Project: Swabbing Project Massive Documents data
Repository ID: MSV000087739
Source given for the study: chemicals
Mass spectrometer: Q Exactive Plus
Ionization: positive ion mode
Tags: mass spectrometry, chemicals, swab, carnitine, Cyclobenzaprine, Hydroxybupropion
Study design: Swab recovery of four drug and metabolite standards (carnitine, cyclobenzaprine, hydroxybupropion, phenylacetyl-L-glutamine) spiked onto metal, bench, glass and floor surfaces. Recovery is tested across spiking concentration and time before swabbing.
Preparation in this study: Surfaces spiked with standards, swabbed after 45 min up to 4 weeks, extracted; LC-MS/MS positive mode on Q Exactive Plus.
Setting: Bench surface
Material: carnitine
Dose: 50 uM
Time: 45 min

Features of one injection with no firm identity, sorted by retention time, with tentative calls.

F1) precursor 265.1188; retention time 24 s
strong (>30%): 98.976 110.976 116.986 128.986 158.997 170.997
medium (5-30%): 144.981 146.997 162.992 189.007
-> Reads as calcium adduct ion (CaC7H21N4O4+).

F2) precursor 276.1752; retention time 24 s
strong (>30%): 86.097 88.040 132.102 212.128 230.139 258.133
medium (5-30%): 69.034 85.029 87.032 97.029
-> Likely inorganic or metal-containing ion. A better scan would help confirm this.

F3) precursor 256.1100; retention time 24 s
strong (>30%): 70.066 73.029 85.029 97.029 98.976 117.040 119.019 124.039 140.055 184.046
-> Likely inorganic or metal-containing ion. A better scan would help confirm this.

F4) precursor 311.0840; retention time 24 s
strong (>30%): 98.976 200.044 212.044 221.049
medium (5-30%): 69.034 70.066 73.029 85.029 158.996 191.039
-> Reads as calcium adduct ion (CaC10H23O6S+).

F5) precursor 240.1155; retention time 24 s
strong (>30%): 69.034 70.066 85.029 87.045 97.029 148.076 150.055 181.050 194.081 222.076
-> Likely metal adduct ion. A better scan would help confirm this.

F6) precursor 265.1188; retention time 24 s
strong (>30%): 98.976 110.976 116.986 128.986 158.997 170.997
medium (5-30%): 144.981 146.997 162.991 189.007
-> Reads as calcium adduct ion (CaC7H21N4O4+).

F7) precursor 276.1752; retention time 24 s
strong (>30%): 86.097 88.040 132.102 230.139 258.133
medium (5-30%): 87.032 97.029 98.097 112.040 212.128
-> Likely inorganic or metal-containing ion. A better scan would help confirm this.

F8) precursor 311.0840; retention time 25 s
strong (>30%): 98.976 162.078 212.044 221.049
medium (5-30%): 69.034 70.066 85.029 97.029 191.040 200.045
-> Reads as calcium adduct ion (CaC10H23O6S+).

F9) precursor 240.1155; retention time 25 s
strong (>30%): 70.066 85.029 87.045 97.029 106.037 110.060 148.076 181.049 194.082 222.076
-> Likely metal adduct ion. A better scan would help confirm this.

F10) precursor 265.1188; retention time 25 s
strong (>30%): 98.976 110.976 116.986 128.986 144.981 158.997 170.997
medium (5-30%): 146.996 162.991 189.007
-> Reads as calcium adduct ion (CaC7H21N4O4+).

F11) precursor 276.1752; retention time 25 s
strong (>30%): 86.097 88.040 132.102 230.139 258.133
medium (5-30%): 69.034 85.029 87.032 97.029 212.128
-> Likely inorganic or metal-containing ion. A better scan would help confirm this.

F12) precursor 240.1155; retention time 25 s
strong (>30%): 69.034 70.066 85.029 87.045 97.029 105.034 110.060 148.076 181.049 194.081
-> Likely metal adduct ion. A better scan would help confirm this.

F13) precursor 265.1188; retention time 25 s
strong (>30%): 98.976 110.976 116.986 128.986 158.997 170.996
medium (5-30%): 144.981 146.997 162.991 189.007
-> Reads as calcium adduct ion (CaC7H21N4O4+).

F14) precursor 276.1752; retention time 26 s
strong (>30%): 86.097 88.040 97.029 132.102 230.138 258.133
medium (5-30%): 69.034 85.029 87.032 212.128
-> Likely inorganic or metal-containing ion. A better scan would help confirm this.

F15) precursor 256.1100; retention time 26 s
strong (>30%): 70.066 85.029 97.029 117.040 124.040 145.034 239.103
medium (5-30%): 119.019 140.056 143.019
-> Likely inorganic or metal-containing ion. A better scan would help confirm this.

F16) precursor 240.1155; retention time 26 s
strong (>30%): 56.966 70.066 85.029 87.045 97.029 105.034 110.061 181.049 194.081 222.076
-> Likely metal adduct ion. A better scan would help confirm this.

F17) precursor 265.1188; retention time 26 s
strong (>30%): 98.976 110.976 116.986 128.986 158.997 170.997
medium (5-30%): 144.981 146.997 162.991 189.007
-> Reads as calcium adduct ion (CaC7H21N4O4+).

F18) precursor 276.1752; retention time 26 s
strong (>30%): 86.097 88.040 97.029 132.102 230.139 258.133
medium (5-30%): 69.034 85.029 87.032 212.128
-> Likely inorganic or metal-containing ion. A better scan would help confirm this.

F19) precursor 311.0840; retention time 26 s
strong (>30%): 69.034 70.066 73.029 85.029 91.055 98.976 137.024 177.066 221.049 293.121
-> Reads as calcium adduct ion (CaC10H23O6S+). A better scan would help confirm this.

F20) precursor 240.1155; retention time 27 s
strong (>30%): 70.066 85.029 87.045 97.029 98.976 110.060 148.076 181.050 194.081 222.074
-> Likely metal adduct ion. A better scan would help confirm this.

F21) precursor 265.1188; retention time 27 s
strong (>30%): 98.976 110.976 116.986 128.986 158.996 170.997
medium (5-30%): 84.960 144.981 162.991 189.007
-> Reads as calcium adduct ion (CaC7H21N4O4+).

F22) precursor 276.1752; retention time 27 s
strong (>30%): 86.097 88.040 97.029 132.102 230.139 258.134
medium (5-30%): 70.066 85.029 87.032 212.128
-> Likely inorganic or metal-containing ion. A better scan would help confirm this.

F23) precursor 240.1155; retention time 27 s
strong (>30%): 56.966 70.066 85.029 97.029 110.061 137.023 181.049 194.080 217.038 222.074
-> Likely metal adduct ion. A better scan would help confirm this.

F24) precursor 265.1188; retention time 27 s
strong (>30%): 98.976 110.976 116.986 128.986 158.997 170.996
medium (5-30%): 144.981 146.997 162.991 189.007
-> Reads as calcium adduct ion (CaC7H21N4O4+).

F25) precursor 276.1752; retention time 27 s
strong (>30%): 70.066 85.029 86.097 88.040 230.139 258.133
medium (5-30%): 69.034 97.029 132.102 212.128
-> Likely inorganic or metal-containing ion. A better scan would help confirm this.

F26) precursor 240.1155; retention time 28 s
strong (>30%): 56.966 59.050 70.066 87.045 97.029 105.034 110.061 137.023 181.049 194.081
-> Likely metal adduct ion. A better scan would help confirm this.

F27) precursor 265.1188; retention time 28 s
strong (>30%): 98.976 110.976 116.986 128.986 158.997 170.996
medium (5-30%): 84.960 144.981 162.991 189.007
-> Reads as calcium adduct ion (CaC7H21N4O4+).

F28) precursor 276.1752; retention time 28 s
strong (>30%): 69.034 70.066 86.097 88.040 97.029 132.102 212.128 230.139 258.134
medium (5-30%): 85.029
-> Likely inorganic or metal-containing ion. A better scan would help confirm this.

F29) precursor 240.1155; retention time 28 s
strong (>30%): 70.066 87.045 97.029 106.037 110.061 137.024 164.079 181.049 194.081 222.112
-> Likely metal adduct ion. A better scan would help confirm this.

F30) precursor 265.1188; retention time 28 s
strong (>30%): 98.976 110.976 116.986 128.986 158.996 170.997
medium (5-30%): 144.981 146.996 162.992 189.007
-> Composition C13H17N2O4+; not identified further. A better scan would help confirm this. Some main peaks are unassigned, so the spectrum may be mixed.

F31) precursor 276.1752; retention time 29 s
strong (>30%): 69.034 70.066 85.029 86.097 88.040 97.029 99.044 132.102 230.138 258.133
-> Likely inorganic or metal-containing ion. A better scan would help confirm this.

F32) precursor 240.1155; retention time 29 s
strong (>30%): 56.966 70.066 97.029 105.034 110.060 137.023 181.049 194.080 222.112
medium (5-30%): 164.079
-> Likely metal adduct ion. A better scan would help confirm this.

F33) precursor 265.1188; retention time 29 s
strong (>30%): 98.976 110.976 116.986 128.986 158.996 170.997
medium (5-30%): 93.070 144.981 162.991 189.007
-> Composition C13H17N2O4+; not identified further. A better scan would help confirm this. Some main peaks are unassigned, so the spectrum may be mixed.

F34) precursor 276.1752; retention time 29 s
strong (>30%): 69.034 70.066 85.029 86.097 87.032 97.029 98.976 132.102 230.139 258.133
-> Likely inorganic or metal-containing ion. A better scan would help confirm this.
